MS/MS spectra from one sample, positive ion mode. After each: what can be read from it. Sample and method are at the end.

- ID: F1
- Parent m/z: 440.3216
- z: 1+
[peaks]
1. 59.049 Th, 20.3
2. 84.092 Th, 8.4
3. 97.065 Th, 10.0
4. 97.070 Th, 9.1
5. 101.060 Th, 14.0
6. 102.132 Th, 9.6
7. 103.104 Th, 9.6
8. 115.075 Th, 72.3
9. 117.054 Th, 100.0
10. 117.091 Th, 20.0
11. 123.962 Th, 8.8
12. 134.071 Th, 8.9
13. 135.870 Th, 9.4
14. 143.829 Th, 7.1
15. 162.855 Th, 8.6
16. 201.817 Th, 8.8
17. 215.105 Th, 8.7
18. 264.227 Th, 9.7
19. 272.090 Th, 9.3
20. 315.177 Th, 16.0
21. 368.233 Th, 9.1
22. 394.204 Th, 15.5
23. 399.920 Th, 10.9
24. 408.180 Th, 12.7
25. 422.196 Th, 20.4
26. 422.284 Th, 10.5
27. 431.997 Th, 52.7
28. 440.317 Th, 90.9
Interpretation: C21H46NO8+; most likely C21H42O8 as [M+NH4]+. No structure assigned. Likely class: Organooxygen compounds. A better scan would help confirm this. Retention 6.7 min.
Candidates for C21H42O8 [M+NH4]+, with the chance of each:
  0.11 CC(O)COC(C)COC(C)COC(C)COC(C)COC(C)COCC1CO1 (in silico)
  0.89 not listed
Fragment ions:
  440.317 precursor
  215.105 C14H15O2+
  117.091 C6H13O2+
  117.054 C5H9O3+
  115.075 C6H11O2+
  101.060 C5H9O2+
  97.065 C6H9O+
  59.049 C3H7O+

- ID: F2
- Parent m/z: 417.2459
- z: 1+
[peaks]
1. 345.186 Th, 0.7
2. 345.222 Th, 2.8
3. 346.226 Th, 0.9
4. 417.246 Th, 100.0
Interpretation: Best ion formula, uncertain: C19H38NaO8+. Retention 6.9 min.
Fragment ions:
  417.246 precursor
  345.222 C16H34NaO6+ loss of C3H4O2
  345.186 C15H30NaO7+ loss of C4H8O

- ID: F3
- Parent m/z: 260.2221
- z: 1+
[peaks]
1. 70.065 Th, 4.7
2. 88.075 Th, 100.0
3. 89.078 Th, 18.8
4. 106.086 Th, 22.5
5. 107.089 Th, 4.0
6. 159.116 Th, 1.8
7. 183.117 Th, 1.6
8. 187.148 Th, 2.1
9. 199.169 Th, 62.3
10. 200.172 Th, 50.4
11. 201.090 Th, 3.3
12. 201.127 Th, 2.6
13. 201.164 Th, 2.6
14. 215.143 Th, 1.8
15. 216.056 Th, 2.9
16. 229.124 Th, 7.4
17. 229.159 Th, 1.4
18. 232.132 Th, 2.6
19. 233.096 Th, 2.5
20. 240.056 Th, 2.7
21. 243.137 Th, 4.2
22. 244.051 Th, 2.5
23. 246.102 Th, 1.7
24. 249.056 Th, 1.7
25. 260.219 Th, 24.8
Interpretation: Best ion formula, uncertain: C14H30NO3+. The call may need more than this one scan. Retention 7.0 min.
Candidates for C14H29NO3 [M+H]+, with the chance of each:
  0.22 N,N-bis(2-hydroxyethyl)decanamide, CCCCCCCCCC(=O)N(CCO)CCO
  0.78 not listed
Fragment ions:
  260.219 precursor
  199.169 C12H23O2+ loss of C2H7NO
  106.086 C4H12NO2+
  88.075 C4H10NO+
  70.065 C4H8N+

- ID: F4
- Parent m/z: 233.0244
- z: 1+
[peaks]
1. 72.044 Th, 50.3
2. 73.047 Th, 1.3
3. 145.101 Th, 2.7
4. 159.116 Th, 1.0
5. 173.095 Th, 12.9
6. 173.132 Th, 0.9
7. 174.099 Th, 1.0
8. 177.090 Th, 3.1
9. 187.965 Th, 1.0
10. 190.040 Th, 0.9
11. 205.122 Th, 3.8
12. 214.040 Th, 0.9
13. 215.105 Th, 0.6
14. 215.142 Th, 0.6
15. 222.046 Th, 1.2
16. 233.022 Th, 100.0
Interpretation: Likely Diuron, CN(C)C(=O)Nc1ccc(Cl)c(Cl)c1 (C9H10Cl2N2O, [M+H]+). Likely class: Benzene and substituted derivatives. Retention 7.0 min.
Candidates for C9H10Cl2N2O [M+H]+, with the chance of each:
  0.88 Diuron, CN(C)C(=O)Nc1ccc(Cl)c(Cl)c1
  0.12 not listed
Fragment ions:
  233.022 precursor
  72.044 C3H6NO+

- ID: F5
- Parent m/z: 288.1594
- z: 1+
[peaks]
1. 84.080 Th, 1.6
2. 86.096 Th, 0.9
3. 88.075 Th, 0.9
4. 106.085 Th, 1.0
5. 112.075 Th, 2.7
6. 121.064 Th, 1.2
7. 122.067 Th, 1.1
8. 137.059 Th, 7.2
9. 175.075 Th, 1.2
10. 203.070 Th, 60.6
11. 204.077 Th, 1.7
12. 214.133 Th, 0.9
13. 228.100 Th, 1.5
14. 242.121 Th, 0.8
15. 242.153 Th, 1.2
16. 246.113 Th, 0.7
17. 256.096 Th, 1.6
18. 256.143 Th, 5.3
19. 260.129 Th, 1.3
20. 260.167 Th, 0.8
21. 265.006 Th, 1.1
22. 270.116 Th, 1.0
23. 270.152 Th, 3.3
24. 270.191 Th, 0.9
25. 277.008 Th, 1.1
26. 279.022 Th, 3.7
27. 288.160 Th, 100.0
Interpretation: Formula candidates: C17H22NO3+ (score 0.96, explains 56%). The first would be C17H21NO3 as [M+H]+. Assuming C17H22NO3+: fragments: 203.070 C12H11O3+, 137.059 C8H9O2+, 112.075 C6H10NO+. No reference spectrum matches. Retention 7.0 min.

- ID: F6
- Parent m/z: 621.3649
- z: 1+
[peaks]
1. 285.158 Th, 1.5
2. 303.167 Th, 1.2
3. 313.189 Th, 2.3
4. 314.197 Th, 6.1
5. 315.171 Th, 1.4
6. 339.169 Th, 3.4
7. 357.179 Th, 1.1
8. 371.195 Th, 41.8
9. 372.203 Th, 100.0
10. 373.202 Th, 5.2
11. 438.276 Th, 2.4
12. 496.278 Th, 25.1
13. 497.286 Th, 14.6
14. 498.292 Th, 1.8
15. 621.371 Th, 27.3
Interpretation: C35H49N4O6+; most likely C35H48N4O6 as [M+H]+. No structure assigned. Likely class: Tetrapyrroles and derivatives. Retention 7.0 min.
Candidates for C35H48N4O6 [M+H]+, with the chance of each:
  0.18 CCC1=C(C)C(Cc2[nH]c(C=C3N=C(CC4NC(=O)C(C)C4CC)C(C)=C3CCC(=O)OC)c(CCC(=O)OC)c2C)NC1=O (in silico)
  0.82 not listed
Fragment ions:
  496.278 C28H38N3O5+
  372.203 C21H28N2O4+•
  371.195 C21H27N2O4+

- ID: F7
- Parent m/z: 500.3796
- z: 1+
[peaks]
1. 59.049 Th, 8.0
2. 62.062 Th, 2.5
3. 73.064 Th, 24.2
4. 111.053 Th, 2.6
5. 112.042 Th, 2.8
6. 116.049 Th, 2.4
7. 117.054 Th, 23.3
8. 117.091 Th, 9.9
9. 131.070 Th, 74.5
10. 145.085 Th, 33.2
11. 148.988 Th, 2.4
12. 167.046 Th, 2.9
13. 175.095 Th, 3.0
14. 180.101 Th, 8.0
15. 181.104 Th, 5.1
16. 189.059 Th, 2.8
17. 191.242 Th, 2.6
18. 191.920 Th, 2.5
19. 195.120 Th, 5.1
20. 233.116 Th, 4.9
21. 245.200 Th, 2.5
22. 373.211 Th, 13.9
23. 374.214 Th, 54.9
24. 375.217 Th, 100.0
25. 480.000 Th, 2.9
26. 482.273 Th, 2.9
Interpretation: Best ion formula, uncertain: C24H54NO9+. A better scan would help confirm this. Retention 7.1 min.

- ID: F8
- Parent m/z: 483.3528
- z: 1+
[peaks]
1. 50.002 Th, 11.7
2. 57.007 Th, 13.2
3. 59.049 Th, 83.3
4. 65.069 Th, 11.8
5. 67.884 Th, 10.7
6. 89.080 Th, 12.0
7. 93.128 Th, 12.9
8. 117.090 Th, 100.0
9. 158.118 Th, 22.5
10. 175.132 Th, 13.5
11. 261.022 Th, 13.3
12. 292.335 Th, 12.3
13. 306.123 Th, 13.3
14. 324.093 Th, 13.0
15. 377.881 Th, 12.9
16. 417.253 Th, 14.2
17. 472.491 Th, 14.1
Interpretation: Likely PPG (8), CC(O)COC(C)COC(C)COC(C)COC(C)COC(C)COC(C)COC(C)CO (C24H50O9, [M+H]+). Likely class: Organooxygen compounds. Retention 7.1 min.
Candidates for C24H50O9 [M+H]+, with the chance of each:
  0.81 PPG (8), CC(O)COC(C)COC(C)COC(C)COC(C)COC(C)COC(C)COC(C)CO
  0.16 CC(O)COC(C)COC(C)COC(C)COCC(C)OCC(C)OCC(C)OCC(C)O
  0.03 not listed
Fragment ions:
  175.132 C9H19O3+
  117.090 C6H13O2+
  59.049 C3H7O+

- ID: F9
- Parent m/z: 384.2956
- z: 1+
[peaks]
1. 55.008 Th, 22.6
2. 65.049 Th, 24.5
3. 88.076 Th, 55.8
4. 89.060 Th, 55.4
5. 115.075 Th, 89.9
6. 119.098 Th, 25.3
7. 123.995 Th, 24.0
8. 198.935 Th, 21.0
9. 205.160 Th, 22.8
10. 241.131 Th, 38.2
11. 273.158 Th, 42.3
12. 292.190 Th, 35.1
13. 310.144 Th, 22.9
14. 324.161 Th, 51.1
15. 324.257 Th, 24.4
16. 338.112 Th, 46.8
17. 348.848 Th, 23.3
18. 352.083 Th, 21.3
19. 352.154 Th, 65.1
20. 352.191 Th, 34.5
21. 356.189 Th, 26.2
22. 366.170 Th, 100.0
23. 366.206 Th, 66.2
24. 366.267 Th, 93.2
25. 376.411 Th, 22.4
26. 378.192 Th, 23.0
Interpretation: Composition C18H42NO7+; not identified further. A better scan would help confirm this. Retention 7.2 min.

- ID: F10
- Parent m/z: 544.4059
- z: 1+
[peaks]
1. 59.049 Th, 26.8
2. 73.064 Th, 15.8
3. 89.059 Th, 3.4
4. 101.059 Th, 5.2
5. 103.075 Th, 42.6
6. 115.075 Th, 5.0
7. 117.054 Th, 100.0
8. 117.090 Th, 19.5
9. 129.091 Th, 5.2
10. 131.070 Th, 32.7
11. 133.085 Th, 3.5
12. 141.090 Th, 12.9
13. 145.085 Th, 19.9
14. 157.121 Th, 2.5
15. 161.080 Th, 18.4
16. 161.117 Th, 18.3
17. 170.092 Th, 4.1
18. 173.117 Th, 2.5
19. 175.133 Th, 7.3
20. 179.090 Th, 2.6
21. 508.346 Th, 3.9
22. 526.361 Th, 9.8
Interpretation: C26H58NO10+; most likely C26H54O10 as [M+NH4]+. No structure assigned. Retention 7.2 min.
Fragment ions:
  175.133 C9H19O3+
  161.117 C8H17O3+
  161.080 C7H13O4+
  145.085 C7H13O3+
  141.090 C8H13O2+
  131.070 C6H11O3+
  129.091 C7H13O2+
  117.090 C6H13O2+
  117.054 C5H9O3+
  115.075 C6H11O2+
  103.075 C5H11O2+
  101.059 C5H9O2+
  73.064 C4H9O+
  59.049 C3H7O+

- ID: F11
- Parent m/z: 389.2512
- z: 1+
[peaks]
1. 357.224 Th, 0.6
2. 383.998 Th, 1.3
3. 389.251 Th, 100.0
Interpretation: Composition C18H38NaO7+; not identified further. This ion alone may not settle the call. Retention 7.2 min.

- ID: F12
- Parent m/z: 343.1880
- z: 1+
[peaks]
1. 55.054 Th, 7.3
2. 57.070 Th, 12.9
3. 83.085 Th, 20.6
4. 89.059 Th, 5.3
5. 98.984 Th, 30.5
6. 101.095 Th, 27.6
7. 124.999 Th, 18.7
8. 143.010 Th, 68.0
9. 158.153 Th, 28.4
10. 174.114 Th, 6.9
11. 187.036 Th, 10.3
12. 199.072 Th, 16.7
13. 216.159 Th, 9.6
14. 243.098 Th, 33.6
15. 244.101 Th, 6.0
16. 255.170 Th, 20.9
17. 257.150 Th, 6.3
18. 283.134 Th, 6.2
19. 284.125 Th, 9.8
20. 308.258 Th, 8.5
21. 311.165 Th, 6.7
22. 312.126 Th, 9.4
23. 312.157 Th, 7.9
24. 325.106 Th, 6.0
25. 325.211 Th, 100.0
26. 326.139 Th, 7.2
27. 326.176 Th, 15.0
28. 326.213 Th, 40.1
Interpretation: Composition C14H32O7P+; not identified further. Likely class: Organic phosphoric acids and derivatives. Retention 7.3 min.
Fragment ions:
  257.150 C10H26O5P+ loss of C4H6O2
  255.170 C11H28O4P+ loss of C3H4O3
  243.098 C8H20O6P+
  199.072 C6H16O5P+
  187.036 C4H12O6P+
  143.010 C2H8O5P+
  124.999 C2H6O4P+
  101.095 C6H13O+
  98.984 H4O4P+
  89.059 C4H9O2+
  83.085 C6H11+
  57.070 C4H9+
  55.054 C4H7+

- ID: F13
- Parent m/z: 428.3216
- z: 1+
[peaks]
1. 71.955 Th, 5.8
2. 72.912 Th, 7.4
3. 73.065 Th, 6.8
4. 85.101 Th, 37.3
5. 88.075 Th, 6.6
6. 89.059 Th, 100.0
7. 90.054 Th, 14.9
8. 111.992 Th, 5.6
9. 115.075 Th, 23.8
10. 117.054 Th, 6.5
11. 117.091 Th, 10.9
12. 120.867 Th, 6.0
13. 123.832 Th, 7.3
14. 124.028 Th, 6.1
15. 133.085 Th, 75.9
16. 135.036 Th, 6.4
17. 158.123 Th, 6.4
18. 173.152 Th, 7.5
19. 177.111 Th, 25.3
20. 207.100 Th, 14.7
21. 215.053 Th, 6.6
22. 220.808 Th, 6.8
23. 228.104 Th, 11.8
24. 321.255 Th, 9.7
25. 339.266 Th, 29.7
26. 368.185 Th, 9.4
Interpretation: Best ion formula, uncertain: C20H46NO8+. Likely class: Organooxygen compounds. Retention 7.3 min.
Candidates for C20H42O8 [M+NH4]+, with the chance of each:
  0.10 CCCCCCOCCOCCOCCOCCOCCOCCOCCO
  0.90 not listed
Fragment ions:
  207.100 C12H15O3+
  177.111 C8H17O4+
  173.152 C10H21O2+
  133.085 C6H13O3+
  117.091 C6H13O2+
  117.054 C5H9O3+
  115.075 C6H11O2+
  89.059 C4H9O2+
  85.101 C6H13+
  73.065 C4H9O+

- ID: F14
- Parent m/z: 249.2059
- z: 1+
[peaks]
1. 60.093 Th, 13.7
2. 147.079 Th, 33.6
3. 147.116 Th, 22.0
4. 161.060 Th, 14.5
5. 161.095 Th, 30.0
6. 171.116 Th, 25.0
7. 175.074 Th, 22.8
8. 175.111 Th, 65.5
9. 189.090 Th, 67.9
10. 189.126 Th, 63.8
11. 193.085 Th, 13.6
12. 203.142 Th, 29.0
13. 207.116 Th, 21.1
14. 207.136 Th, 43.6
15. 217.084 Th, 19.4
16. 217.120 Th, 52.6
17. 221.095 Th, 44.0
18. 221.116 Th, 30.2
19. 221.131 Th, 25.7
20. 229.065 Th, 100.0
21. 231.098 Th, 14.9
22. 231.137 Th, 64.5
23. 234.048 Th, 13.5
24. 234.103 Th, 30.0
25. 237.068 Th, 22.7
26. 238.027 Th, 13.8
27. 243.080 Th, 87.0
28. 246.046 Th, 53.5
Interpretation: Best ion formula, uncertain: C13H29O4+. The call may need more than this one scan. Retention 7.3 min.

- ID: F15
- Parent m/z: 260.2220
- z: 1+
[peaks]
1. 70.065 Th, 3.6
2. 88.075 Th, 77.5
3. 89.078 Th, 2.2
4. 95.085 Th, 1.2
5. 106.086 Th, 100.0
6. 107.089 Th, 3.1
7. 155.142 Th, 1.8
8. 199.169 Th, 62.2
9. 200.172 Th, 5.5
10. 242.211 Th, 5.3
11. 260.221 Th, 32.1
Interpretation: Likely N,N-bis(2-hydroxyethyl)decanamide, CCCCCCCCCC(=O)N(CCO)CCO (C14H29NO3, [M+H]+). Likely class: Fatty Acyls. Retention 7.3 min.
Candidates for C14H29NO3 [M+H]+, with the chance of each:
  0.77 N,N-bis(2-hydroxyethyl)decanamide, CCCCCCCCCC(=O)N(CCO)CCO
  0.23 not listed
Fragment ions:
  260.221 precursor
  242.211 C14H28NO2+ loss of H2O
  199.169 C12H23O2+ loss of C2H7NO
  106.086 C4H12NO2+ from *N(CCO)CCO
  88.075 C4H10NO+

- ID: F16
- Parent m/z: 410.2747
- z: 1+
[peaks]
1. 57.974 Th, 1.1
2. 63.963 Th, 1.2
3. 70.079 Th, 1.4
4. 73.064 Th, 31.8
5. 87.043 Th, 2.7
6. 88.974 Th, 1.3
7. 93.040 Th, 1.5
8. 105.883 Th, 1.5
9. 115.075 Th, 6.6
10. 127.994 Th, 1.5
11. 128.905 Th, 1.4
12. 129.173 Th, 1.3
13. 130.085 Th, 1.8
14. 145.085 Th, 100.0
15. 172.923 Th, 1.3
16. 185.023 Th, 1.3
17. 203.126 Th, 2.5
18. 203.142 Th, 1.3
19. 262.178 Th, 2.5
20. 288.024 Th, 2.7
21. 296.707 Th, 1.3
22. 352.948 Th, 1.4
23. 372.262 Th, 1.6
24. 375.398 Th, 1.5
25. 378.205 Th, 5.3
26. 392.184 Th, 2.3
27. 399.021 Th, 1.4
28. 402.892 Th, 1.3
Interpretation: Formula candidates: C19H40NO8+ (score 0.76, explains 50%). The first would be C19H36O8 as [M+NH4]+. Assuming C19H40NO8+: fragment formulas: 145.085 C7H13O3+, 115.075 C6H11O2+, 73.064 C4H9O+. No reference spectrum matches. Retention 7.3 min.

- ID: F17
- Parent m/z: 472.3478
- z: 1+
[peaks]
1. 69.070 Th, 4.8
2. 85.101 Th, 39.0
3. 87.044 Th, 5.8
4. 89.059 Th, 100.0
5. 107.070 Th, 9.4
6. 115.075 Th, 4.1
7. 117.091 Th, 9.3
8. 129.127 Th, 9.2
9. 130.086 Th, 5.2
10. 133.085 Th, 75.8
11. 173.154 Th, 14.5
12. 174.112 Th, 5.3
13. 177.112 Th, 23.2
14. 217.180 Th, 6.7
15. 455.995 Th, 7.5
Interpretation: [M+NH4]+ of C22H46O9; best candidate, uncertain: CCCCCCOCCOCCOCCOCCOCCOCCOCCOCCO. Likely class: Organooxygen compounds. Retention 7.3 min.
Candidates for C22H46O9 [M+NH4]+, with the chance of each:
  0.59 CCCCCCOCCOCCOCCOCCOCCOCCOCCOCCO
  0.08 CCC(C)CCOCCOCCOCCOCCOCCOCCOCCOCCO
  0.33 not listed
Fragment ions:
  177.112 C8H17O4+
  174.112 C8H16NO3+
  133.085 C6H13O3+
  129.127 C8H17O+
  117.091 C6H13O2+
  115.075 C6H11O2+
  107.070 C4H11O3+
  89.059 C4H9O2+
  87.044 C4H7O2+
  85.101 C6H13+
  69.070 C5H9+

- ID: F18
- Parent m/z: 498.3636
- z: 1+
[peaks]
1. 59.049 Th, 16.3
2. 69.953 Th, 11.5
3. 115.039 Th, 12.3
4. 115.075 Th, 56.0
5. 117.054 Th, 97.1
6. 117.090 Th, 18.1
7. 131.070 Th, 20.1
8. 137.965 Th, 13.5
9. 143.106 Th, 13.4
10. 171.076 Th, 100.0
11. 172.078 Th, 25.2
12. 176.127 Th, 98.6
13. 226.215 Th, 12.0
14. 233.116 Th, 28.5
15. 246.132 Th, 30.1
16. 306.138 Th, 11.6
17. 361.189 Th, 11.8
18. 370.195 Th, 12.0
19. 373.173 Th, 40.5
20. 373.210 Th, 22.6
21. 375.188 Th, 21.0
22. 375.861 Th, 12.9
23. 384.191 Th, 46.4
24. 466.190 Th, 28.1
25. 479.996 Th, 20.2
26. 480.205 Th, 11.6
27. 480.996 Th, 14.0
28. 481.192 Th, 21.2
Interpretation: Best ion formula, uncertain: C24H52NO9+. A better scan would help confirm this. Retention 7.4 min.

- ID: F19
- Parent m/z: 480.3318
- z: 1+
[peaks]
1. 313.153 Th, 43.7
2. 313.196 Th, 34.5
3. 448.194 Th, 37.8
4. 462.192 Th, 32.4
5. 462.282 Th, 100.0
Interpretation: Best ion formula, uncertain: C27H46NO6+. A better scan would help confirm this. Retention 7.4 min.

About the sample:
Source given for the study: environmental samples
MS platform: LTQ Orbitrap Elite
Latitude and longitude as deposited: 32.55 N, 117.08 W
Setting: river water (Tijuana River)
Method: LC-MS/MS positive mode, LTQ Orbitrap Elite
Site: Tijuana River
Extract: PPL solid-phase extraction
Material: seawater or river water
Title: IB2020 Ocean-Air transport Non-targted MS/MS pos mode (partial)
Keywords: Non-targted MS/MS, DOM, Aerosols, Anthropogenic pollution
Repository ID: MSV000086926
